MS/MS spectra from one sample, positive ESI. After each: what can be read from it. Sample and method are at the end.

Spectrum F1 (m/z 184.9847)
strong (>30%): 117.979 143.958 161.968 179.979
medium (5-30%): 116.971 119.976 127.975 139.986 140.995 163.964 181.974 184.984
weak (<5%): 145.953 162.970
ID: Reads as inorganic or metal-containing ion. Estimated probability 0.80. RT 887 s.

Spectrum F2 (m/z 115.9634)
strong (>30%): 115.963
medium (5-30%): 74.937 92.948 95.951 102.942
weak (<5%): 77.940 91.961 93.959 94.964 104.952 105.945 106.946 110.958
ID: Reads as inorganic or metal-containing ion. This scan alone may not settle the call. Estimated probability 0.78. RT 888 s.

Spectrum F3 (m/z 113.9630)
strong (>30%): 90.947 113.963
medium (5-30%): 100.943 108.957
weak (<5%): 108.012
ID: Reads as inorganic or metal-containing ion. Estimated probability 0.80. RT 893 s.

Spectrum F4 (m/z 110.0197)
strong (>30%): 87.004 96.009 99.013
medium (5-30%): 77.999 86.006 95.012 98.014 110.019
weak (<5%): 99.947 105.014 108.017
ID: Reads as magnesium adduct ion (MgC2H7O2Na+). This scan alone may not settle the call. Estimated probability 0.80. RT 895 s.

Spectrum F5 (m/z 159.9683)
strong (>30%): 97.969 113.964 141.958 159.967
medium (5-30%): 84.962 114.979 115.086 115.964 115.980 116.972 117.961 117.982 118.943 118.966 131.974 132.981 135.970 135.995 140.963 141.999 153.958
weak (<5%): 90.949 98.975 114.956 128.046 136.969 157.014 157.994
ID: Precursor loses H2O to 141.958, CO to 131.974, CH2O2 to 113.964. No formula scored well. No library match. RT 889 s.

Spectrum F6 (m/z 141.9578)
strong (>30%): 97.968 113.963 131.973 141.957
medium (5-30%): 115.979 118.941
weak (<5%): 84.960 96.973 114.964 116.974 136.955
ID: Reads as inorganic or metal-containing ion. Estimated probability 0.80. RT 892 s.

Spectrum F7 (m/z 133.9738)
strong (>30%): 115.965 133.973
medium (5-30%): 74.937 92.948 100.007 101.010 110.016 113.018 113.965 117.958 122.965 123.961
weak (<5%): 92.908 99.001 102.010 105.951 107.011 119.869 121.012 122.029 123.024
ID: Reads as inorganic or metal-containing ion. Estimated probability 0.80. RT 889 s.

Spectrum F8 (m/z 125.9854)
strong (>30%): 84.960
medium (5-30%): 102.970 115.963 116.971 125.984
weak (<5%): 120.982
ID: Reads as inorganic or metal-containing ion. Estimated probability 0.80. RT 894 s.

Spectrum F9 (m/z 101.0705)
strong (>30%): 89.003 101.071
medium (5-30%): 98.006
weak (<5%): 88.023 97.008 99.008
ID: Tentative composition C4H9N2O+. This scan alone may not settle the call. RT 882 s.

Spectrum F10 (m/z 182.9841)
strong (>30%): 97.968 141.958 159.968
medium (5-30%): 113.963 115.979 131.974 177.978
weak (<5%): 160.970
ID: Reads as inorganic or metal-containing ion. Estimated probability 0.80. RT 893 s.

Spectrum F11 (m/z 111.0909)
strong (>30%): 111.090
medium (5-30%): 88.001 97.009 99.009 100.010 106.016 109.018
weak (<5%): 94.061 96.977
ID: Tentative composition C6H11N2+. This scan alone may not settle the call. RT 880 s.

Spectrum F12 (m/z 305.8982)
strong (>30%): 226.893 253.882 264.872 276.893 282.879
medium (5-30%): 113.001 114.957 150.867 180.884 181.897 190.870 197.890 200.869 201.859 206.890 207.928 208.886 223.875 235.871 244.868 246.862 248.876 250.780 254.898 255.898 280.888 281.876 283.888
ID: Reads as inorganic or metal-containing ion. Estimated probability 0.80. RT 894 s.

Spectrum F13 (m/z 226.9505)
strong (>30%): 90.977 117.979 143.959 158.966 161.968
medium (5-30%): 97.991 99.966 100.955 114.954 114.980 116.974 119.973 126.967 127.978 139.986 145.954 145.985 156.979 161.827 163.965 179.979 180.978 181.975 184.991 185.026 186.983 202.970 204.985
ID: Reads as inorganic or metal-containing ion. This scan alone may not settle the call. Estimated probability 0.78. RT 882 s.

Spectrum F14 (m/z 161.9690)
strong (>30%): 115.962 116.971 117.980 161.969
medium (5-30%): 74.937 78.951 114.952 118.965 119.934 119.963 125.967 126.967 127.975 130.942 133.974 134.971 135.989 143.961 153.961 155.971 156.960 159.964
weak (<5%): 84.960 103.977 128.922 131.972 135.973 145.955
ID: Reads as inorganic or metal-containing ion. Estimated probability 0.80. RT 888 s.

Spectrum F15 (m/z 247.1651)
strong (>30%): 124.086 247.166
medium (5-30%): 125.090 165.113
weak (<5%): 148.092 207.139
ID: Tentative composition C12H19N6+. This scan alone may not settle the call. Estimated probability 0.81. RT 881 s.
Peak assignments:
  124.086 = C6H10N3+
  165.113 = C8H13N4+
  247.166 = precursor

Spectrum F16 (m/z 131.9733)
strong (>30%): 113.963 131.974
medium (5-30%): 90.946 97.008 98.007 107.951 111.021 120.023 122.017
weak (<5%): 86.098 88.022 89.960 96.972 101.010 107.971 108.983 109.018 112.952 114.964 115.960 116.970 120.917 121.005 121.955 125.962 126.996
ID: Reads as inorganic or metal-containing ion. Estimated probability 0.80. RT 892 s.

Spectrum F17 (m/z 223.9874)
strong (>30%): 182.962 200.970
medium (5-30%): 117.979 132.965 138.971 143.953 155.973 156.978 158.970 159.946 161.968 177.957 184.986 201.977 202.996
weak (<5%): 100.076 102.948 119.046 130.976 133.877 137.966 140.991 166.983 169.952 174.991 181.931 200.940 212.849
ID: Reads as inorganic or metal-containing ion. This scan alone may not settle the call. Estimated probability 0.78. RT 883 s.

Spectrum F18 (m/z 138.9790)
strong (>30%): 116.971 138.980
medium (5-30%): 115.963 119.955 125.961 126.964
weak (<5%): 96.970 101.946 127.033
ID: Reads as inorganic or metal-containing ion. Estimated probability 0.80. RT 887 s.

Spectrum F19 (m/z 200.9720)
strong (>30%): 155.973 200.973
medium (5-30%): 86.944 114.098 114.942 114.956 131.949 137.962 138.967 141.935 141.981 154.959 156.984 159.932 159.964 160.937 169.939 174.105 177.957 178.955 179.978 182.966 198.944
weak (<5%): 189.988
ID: Tentative composition C9H3ClNaO2+. This scan alone may not settle the call. RT 883 s.

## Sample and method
Organism or sample type: Mus musculus
Acquired on: maXis
Data set: CalTech murine model autism study
MassIVE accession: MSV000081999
